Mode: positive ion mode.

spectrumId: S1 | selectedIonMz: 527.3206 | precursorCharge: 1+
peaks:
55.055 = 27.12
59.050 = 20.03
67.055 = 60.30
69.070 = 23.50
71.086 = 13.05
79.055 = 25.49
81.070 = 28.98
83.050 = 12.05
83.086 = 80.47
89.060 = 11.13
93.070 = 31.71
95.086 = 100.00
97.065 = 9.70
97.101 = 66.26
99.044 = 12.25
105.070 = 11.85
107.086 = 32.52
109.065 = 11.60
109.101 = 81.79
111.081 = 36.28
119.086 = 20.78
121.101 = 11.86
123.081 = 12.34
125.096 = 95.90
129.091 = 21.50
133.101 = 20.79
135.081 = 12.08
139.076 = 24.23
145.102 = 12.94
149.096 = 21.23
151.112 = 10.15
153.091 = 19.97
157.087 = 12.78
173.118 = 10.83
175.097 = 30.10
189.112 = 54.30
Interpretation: Tentative formulas, best first: C28H47O9+ (100% of fragment height). Under C28H47O9+: assigned ions: 189.112 C9H17O4+, 175.097 C8H15O4+, 173.118 C9H17O3+, 157.087 C8H13O3+, 153.091 C9H13O2+, 151.112 C10H15O+, 149.096 C10H13O+, 145.102 C11H13+, 139.076 C8H11O2+, 135.081 C9H11O+, 133.101 C10H13+, 129.091 C7H13O2+, 125.096 C8H13O+, 123.081 C8H11O+, 121.101 C9H13+, 119.086 C9H11+, 111.081 C7H11O+, 109.101 C8H13+, 109.065 C7H9O+, 107.086 C8H11+, 105.070 C8H9+, 99.044 C5H7O2+, 97.101 C7H13+, 97.065 C6H9O+, 95.086 C7H11+, 93.070 C7H9+, 89.060 C4H9O2+, 83.086 C6H11+, 83.050 C5H7O+, 81.070 C6H9+, 79.055 C6H7+, 71.086 C5H11+, 69.070 C5H9+, 67.055 C5H7+, 59.050 C3H7O+, 55.055 C4H7+. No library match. It comes off at 5.7 min.

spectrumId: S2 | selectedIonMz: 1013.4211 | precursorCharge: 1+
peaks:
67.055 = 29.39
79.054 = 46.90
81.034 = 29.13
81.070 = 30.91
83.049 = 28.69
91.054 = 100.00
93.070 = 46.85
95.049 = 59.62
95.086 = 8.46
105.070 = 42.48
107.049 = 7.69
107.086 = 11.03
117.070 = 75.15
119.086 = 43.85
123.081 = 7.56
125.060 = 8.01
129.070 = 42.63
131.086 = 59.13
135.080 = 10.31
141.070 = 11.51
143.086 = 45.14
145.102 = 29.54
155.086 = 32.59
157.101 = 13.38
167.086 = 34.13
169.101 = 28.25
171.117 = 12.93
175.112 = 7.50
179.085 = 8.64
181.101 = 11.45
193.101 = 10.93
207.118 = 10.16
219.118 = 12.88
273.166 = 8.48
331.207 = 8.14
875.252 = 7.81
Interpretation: Low-mass fragments fit 171.117 C13H15+, 169.101 C13H13+, 157.101 C12H13+, 155.086 C12H11+, 145.102 C11H13+, 143.086 C11H11+, 141.070 C11H9+, 135.080 C9H11O+, 131.086 C10H11+, 129.070 C10H9+, 125.060 C7H9O2+, 123.081 C8H11O+, 119.086 C9H11+, 117.070 C9H9+, 107.086 C8H11+, 107.049 C7H7O+, 105.070 C8H9+, 95.086 C7H11+, 95.049 C6H7O+, 93.070 C7H9+, 91.054 C7H7+, 83.049 C5H7O+, 81.070 C6H9+, 81.034 C5H5O+, 79.054 C6H7+, 67.055 C5H7+. Commonly read as 91.054 (benzyl or tropylium), though other structures fit. Formula: undetermined. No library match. It comes off at 5.7 min.

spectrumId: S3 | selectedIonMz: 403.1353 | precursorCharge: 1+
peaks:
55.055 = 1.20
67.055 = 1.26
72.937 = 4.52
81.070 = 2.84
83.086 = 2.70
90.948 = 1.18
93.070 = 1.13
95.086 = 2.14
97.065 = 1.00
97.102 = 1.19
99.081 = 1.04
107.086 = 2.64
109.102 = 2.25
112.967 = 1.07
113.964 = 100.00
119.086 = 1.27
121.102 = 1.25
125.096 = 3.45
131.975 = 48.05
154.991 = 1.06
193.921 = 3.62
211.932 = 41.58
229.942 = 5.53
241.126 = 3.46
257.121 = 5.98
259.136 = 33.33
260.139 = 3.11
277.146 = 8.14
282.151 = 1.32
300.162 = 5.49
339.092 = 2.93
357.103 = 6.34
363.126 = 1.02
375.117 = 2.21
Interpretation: Reads as iron adduct ion (FeC16H31N2O4S+). It comes off at 5.7 min.

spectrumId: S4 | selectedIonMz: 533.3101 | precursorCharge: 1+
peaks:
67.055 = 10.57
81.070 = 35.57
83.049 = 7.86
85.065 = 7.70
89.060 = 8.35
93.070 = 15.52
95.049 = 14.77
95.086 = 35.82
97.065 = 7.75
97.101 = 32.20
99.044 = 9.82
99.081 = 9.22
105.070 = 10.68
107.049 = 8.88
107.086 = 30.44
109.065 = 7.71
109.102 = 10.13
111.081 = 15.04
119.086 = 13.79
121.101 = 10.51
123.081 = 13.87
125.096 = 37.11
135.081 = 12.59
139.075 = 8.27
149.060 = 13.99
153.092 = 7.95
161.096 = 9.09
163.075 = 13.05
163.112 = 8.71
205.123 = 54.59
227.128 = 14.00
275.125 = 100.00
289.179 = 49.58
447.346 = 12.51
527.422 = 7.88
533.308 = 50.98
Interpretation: Low-mass fragments fit 163.112 C11H15O+, 135.081 C9H11O+, 125.096 C8H13O+, 123.081 C8H11O+, 121.101 C9H13+, 119.086 C9H11+, 111.081 C7H11O+, 109.102 C8H13+, 109.065 C7H9O+, 107.086 C8H11+, 107.049 C7H7O+, 105.070 C8H9+, 99.081 C6H11O+, 99.044 C5H7O2+, 97.101 C7H13+, 97.065 C6H9O+, 95.086 C7H11+, 95.049 C6H7O+, 93.070 C7H9+, 89.060 C4H9O2+, 85.065 C5H9O+, 83.049 C5H7O+, 81.070 C6H9+, 67.055 C5H7+. Formula: undetermined. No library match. It comes off at 5.7 min.

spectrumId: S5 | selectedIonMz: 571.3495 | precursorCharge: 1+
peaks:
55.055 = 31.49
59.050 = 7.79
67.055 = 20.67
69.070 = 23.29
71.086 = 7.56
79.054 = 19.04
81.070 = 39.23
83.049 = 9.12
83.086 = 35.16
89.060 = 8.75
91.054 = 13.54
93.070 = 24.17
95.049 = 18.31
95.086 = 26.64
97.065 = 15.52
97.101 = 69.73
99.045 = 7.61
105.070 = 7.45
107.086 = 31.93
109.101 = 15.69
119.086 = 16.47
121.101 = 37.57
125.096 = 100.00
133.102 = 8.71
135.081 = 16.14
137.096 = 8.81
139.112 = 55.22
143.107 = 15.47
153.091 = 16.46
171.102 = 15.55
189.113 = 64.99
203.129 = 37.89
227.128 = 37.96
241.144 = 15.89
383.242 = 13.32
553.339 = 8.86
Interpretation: Low-mass fragments fit 171.102 C9H15O3+, 139.112 C9H15O+, 137.096 C9H13O+, 135.081 C9H11O+, 133.102 C10H13+, 125.096 C8H13O+, 121.101 C9H13+, 119.086 C9H11+, 109.101 C8H13+, 107.086 C8H11+, 105.070 C8H9+, 99.045 C5H7O2+, 97.101 C7H13+, 97.065 C6H9O+, 95.086 C7H11+, 95.049 C6H7O+, 93.070 C7H9+, 91.054 C7H7+, 89.060 C4H9O2+, 83.086 C6H11+, 83.049 C5H7O+, 81.070 C6H9+, 79.054 C6H7+, 71.086 C5H11+, 69.070 C5H9+, 67.055 C5H7+, 59.050 C3H7O+, 55.055 C4H7+. Tentative formulas, best first: C30H51O10+ (100% of fragment height); C31H47N4O6+ (100% of fragment height). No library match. It comes off at 5.7 min.

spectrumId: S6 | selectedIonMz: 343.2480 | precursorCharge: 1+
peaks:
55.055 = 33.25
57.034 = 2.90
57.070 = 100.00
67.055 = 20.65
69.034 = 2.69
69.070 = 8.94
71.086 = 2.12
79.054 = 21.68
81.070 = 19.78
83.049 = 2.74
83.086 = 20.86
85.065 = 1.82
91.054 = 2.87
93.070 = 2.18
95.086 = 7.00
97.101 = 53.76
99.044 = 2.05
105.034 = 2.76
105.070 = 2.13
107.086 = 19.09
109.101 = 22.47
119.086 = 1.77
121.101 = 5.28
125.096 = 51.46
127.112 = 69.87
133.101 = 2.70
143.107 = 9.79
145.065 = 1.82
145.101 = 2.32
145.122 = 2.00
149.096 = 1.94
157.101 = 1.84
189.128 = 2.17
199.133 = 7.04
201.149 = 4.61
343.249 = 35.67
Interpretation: Ion formula probably C19H35O5+. It comes off at 5.7 min.
Assigned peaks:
- 343.249 C19H35O5+ (precursor)
- 201.149 C11H21O3+
- 199.133 C11H19O3+
- 143.107 C8H15O2+
- 127.112 C8H15O+
- 125.096 C8H13O+
- 121.101 C9H13+
- 109.101 C8H13+
- 107.086 C8H11+
- 97.101 C7H13+
- 95.086 C7H11+
- 83.086 C6H11+
- 81.070 C6H9+
- 79.054 C6H7+
- 69.070 C5H9+
- 67.055 C5H7+
- 57.070 C4H9+
- 55.055 C4H7+

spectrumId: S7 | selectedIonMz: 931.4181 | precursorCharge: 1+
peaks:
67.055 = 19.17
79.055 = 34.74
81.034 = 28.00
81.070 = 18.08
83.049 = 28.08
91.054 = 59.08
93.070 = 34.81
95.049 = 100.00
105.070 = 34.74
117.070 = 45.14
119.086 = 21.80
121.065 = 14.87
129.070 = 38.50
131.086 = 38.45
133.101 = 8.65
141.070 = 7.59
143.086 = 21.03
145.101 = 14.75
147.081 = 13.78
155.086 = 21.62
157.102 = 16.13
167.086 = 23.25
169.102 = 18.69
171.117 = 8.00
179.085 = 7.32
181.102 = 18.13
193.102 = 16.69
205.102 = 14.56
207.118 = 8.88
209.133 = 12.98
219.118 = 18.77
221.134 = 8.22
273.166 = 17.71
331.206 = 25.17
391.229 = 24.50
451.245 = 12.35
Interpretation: Low-mass fragments fit 171.117 C13H15+, 169.102 C13H13+, 157.102 C12H13+, 155.086 C12H11+, 145.101 C11H13+, 143.086 C11H11+, 141.070 C11H9+, 133.101 C10H13+, 131.086 C10H11+, 129.070 C10H9+, 121.065 C8H9O+, 119.086 C9H11+, 117.070 C9H9+, 105.070 C8H9+, 95.049 C6H7O+, 93.070 C7H9+, 91.054 C7H7+, 83.049 C5H7O+, 81.070 C6H9+, 81.034 C5H5O+, 79.055 C6H7+, 67.055 C5H7+. Commonly read as 91.054 (benzyl or tropylium), though other structures fit. Formula: undetermined. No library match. It comes off at 5.7 min.

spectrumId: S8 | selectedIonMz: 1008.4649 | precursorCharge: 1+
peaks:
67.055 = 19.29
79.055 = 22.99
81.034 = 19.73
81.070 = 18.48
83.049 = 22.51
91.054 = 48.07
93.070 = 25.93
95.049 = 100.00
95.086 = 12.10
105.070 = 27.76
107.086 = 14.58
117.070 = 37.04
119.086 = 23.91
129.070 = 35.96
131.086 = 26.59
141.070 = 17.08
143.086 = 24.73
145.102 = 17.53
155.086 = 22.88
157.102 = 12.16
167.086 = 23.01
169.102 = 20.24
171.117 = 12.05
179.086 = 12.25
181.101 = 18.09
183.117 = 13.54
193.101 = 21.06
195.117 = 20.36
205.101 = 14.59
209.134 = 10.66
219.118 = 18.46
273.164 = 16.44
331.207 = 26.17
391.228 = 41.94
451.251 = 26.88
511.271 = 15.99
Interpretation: Low-mass fragments fit 171.117 C13H15+, 169.102 C13H13+, 157.102 C12H13+, 155.086 C12H11+, 145.102 C11H13+, 143.086 C11H11+, 141.070 C11H9+, 131.086 C10H11+, 129.070 C10H9+, 119.086 C9H11+, 117.070 C9H9+, 107.086 C8H11+, 105.070 C8H9+, 95.086 C7H11+, 95.049 C6H7O+, 93.070 C7H9+, 91.054 C7H7+, 83.049 C5H7O+, 81.070 C6H9+, 81.034 C5H5O+, 79.055 C6H7+, 67.055 C5H7+. Commonly read as 91.054 (benzyl or tropylium), though other structures fit. Formula: undetermined. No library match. It comes off at 5.7 min.

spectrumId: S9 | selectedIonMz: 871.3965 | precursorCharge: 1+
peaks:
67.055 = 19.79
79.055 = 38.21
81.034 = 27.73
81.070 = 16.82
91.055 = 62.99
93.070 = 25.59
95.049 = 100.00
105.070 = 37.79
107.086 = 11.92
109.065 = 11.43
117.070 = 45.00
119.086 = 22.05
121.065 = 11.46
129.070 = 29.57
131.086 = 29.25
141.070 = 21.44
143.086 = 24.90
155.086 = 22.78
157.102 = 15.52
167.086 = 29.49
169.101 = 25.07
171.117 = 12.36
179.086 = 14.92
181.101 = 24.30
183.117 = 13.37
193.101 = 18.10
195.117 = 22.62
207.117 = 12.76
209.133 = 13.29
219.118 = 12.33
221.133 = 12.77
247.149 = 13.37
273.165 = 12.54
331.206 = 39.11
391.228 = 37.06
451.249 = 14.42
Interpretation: Low-mass fragments fit 171.117 C13H15+, 169.101 C13H13+, 157.102 C12H13+, 155.086 C12H11+, 143.086 C11H11+, 141.070 C11H9+, 131.086 C10H11+, 129.070 C10H9+, 121.065 C8H9O+, 119.086 C9H11+, 117.070 C9H9+, 109.065 C7H9O+, 107.086 C8H11+, 105.070 C8H9+, 95.049 C6H7O+, 93.070 C7H9+, 91.055 C7H7+, 81.070 C6H9+, 81.034 C5H5O+, 79.055 C6H7+, 67.055 C5H7+. Commonly read as 91.055 (benzyl or tropylium), though other structures fit. Formula: undetermined. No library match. It comes off at 5.7 min.

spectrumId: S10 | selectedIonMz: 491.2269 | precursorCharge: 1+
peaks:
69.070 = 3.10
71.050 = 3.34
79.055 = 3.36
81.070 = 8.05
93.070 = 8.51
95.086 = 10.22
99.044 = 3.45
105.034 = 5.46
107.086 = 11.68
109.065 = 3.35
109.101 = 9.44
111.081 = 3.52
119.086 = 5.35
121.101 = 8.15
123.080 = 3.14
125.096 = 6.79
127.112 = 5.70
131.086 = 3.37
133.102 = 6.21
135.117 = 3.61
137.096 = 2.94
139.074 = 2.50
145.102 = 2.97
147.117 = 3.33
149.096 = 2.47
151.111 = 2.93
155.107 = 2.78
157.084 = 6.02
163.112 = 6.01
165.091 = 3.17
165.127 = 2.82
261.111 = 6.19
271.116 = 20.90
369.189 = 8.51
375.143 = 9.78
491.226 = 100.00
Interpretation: Likely formula C24H36O9 ([M+Na]+, ion C24H36NaO9+). This scan alone may not settle the call. It comes off at 5.7 min.
Assigned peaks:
- 491.226 C24H36NaO9+ (precursor)
- 375.143 C18H24NaO7+
- 369.189 C17H30NaO7+
- 271.116 C11H20NaO6+
- 261.111 C13H18NaO4+
- 165.127 C11H17O+
- 165.091 C10H13O2+
- 163.112 C11H15O+
- 157.084 C6H14NaO3+
- 155.107 C9H15O2+
- 151.111 C10H15O+
- 149.096 C10H13O+
- 147.117 C11H15+
- 145.102 C11H13+
- 137.096 C9H13O+
- 135.117 C10H15+
- 133.102 C10H13+
- 131.086 C10H11+
- 127.112 C8H15O+
- 125.096 C8H13O+
- 123.080 C8H11O+
- 121.101 C9H13+
- 119.086 C9H11+
- 111.081 C7H11O+
- 109.101 C8H13+
- 109.065 C7H9O+
- 107.086 C8H11+
- 105.034 C7H5O+
- 99.044 C5H7O2+
- 95.086 C7H11+
- 93.070 C7H9+
- 81.070 C6H9+
- 79.055 C6H7+
- 71.050 C4H7O+
- 69.070 C5H9+

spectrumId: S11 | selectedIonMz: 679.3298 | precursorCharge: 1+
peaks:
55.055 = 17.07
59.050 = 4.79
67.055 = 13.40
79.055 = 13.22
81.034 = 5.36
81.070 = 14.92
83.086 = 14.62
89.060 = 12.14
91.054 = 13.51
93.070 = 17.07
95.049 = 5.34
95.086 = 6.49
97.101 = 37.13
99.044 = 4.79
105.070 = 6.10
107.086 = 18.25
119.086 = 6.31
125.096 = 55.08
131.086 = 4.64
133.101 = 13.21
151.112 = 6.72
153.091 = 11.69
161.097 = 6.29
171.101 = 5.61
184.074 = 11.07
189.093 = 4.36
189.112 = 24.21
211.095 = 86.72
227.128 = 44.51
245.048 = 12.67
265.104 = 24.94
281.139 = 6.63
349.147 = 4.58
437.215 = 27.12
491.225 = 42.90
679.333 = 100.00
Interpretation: Low-mass fragments fit 151.112 C10H15O+, 133.101 C10H13+, 131.086 C10H11+, 125.096 C8H13O+, 119.086 C9H11+, 107.086 C8H11+, 105.070 C8H9+, 99.044 C5H7O2+, 97.101 C7H13+, 95.086 C7H11+, 95.049 C6H7O+, 93.070 C7H9+, 91.054 C7H7+, 89.060 C4H9O2+, 83.086 C6H11+, 81.070 C6H9+, 81.034 C5H5O+, 79.055 C6H7+, 67.055 C5H7+, 59.050 C3H7O+, 55.055 C4H7+. Commonly read as 91.054 (benzyl or tropylium), though other structures fit. Tentative formulas, best first: C33H52NaO13+ (96% of fragment height). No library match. It comes off at 5.7 min.

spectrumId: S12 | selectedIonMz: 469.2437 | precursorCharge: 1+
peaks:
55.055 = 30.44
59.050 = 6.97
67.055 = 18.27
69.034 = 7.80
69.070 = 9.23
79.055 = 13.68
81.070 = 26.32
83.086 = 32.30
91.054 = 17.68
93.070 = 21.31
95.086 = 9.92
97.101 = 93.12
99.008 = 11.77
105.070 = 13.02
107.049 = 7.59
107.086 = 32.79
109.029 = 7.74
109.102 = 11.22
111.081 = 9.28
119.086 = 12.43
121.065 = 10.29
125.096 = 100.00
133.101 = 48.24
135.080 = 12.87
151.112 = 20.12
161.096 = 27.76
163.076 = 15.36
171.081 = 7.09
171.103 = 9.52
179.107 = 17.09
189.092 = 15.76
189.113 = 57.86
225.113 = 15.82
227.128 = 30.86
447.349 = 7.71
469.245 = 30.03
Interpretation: Ion formula probably C24H37O9+. It comes off at 5.7 min.
Assigned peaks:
- 469.245 C24H37O9+ (precursor)
- 227.128 C12H19O4+
- 225.113 C12H17O4+
- 189.113 C9H17O4+
- 189.092 C12H13O2+
- 179.107 C11H15O2+
- 171.103 C9H15O3+
- 171.081 C12H11O+
- 163.076 C10H11O2+
- 161.096 C11H13O+
- 151.112 C10H15O+
- 135.080 C9H11O+
- 133.101 C10H13+
- 125.096 C8H13O+
- 121.065 C8H9O+
- 119.086 C9H11+
- 111.081 C7H11O+
- 109.102 C8H13+
- 109.029 C6H5O2+
- 107.086 C8H11+
- 107.049 C7H7O+
- 105.070 C8H9+
- 99.008 C4H3O3+
- 97.101 C7H13+
- 95.086 C7H11+
- 93.070 C7H9+
- 91.054 C7H7+
- 83.086 C6H11+
- 81.070 C6H9+
- 79.055 C6H7+
- 69.070 C5H9+
- 69.034 C4H5O+
- 67.055 C5H7+
- 59.050 C3H7O+
- 55.055 C4H7+

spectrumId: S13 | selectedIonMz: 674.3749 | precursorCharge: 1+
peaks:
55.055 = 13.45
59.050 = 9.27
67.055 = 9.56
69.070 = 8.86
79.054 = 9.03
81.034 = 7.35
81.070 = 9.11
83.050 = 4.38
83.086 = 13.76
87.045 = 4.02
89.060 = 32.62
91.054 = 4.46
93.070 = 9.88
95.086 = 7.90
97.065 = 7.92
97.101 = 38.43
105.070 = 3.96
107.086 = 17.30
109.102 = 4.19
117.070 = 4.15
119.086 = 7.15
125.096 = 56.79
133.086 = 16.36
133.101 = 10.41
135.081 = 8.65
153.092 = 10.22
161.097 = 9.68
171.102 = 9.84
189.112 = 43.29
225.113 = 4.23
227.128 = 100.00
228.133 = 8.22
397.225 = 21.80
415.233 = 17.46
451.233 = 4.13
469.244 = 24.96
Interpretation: Tentative formulas, best first: C33H56NO13+ (95% of fragment height). Top candidate: [M+NH4]+ of C33H52O13. Under C33H56NO13+: assigned ions: 469.244 C24H37O9+, 451.233 C24H35O8+, 415.233 C21H35O8+, 227.128 C12H19O4+, 225.113 C12H17O4+, 189.112 C9H17O4+, 171.102 C9H15O3+, 161.097 C11H13O+, 153.092 C9H13O2+, 135.081 C9H11O+, 133.101 C10H13+, 133.086 C6H13O3+, 125.096 C8H13O+, 119.086 C9H11+, 117.070 C9H9+, 109.102 C8H13+, 107.086 C8H11+, 97.101 C7H13+, 97.065 C6H9O+, 95.086 C7H11+, 93.070 C7H9+, 91.054 C7H7+, 89.060 C4H9O2+, 87.045 C4H7O2+, 83.086 C6H11+, 83.050 C5H7O+, 81.070 C6H9+, 81.034 C5H5O+, 79.054 C6H7+, 69.070 C5H9+, 67.055 C5H7+, 59.050 C3H7O+, 55.055 C4H7+. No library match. It comes off at 5.7 min.

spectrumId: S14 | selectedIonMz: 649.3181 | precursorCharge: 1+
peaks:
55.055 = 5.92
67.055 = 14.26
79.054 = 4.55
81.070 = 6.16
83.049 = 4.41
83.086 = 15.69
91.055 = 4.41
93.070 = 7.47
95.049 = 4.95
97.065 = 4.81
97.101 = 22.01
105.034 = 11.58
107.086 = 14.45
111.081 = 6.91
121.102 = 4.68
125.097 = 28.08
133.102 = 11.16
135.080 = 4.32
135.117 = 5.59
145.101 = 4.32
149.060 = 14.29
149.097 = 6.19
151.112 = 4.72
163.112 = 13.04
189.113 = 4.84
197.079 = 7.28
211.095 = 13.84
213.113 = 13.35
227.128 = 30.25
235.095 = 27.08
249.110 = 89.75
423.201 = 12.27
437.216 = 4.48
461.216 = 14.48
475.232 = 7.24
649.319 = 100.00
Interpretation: Low-mass fragments fit 163.112 C11H15O+, 151.112 C10H15O+, 149.097 C10H13O+, 135.117 C10H15+, 133.102 C10H13+, 125.097 C8H13O+, 121.102 C9H13+, 111.081 C7H11O+, 107.086 C8H11+, 97.101 C7H13+, 97.065 C6H9O+, 95.049 C6H7O+, 93.070 C7H9+, 83.086 C6H11+, 81.070 C6H9+, 79.054 C6H7+, 67.055 C5H7+, 55.055 C4H7+. Tentative formulas, best first: C32H50NaO12+ (100% of fragment height). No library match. It comes off at 5.8 min.

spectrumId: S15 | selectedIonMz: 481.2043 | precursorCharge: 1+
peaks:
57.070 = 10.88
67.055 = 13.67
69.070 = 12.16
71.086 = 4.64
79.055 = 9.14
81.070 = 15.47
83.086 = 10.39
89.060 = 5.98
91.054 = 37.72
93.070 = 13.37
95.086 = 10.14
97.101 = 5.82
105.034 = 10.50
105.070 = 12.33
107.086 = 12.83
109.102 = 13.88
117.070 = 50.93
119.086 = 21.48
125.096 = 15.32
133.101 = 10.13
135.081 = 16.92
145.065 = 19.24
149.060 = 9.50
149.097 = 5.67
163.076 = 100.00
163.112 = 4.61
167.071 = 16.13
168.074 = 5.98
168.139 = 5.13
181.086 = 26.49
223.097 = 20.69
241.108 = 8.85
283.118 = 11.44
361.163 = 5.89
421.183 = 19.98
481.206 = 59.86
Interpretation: Mass differences fit C2H4O2 to 421.183. Low-mass fragments fit 168.139 C10H18NO+, 149.097 C10H13O+, 135.081 C9H11O+, 133.101 C10H13+, 125.096 C8H13O+, 119.086 C9H11+, 117.070 C9H9+, 109.102 C8H13+, 107.086 C8H11+, 105.070 C8H9+, 97.101 C7H13+, 95.086 C7H11+, 93.070 C7H9+, 91.054 C7H7+, 89.060 C4H9O2+, 83.086 C6H11+, 81.070 C6H9+, 79.055 C6H7+, 69.070 C5H9+, 67.055 C5H7+, 57.070 C4H9+. Commonly read as 91.054 (benzyl or tropylium), though other structures fit. Tentative formulas, best first: C22H34NaO10+ (100% of fragment height); C28H33O5S+ (96% of fragment height); C19H33N2O12+ (100% of fragment height). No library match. It comes off at 5.8 min.

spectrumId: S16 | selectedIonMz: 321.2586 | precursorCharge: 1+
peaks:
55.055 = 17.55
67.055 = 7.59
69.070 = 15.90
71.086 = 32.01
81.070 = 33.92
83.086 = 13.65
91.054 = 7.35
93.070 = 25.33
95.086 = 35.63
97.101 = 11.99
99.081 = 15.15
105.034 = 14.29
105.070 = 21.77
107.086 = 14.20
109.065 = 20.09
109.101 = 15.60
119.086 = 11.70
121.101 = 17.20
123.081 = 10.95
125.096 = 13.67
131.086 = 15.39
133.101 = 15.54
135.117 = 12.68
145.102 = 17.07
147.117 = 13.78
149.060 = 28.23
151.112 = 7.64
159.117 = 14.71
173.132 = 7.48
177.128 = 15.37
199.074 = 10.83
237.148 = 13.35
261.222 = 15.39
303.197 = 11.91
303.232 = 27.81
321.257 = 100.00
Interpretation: The ion is C24H33+. This scan alone may not settle the call. It comes off at 5.8 min.
Assigned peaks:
- 321.257 C24H33+ (precursor)
- 173.132 C13H17+
- 159.117 C12H15+
- 147.117 C11H15+
- 145.102 C11H13+
- 135.117 C10H15+
- 133.101 C10H13+
- 131.086 C10H11+
- 121.101 C9H13+
- 119.086 C9H11+
- 109.101 C8H13+
- 107.086 C8H11+
- 105.070 C8H9+
- 97.101 C7H13+
- 95.086 C7H11+
- 93.070 C7H9+
- 91.054 C7H7+
- 83.086 C6H11+
- 81.070 C6H9+
- 71.086 C5H11+
- 69.070 C5H9+
- 67.055 C5H7+
- 55.055 C4H7+
Chance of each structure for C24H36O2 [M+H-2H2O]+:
- CC12CCC(O)CC1=CC(O)C1C2CCC2(C)C(C3=CCCC3)CCC12 30%
- CC#CC(C)(O)C1CCC2C3CC=C4CC(O)CCC4(C)C3CCC21C 7%
- C=CCC1(O)CC2C3CC=C4CC(O)CCC4(C)C3CCC2(C)C1=CC 3%
- not listed 60%

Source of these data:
Organism: Homo sapiens
MS platform: Q Exactive
Preparation in this study: Swabs extracted with 100% water, 50% or 90% ethanol, or 50% or 90% methanol; C18 reversed-phase UHPLC, Q Exactive, positive mode LC-MS/MS.
Method: C18 RP-UHPLC Q Exactive positive
Swab type: S2
Extract: 90% methanol
Material: feces
Data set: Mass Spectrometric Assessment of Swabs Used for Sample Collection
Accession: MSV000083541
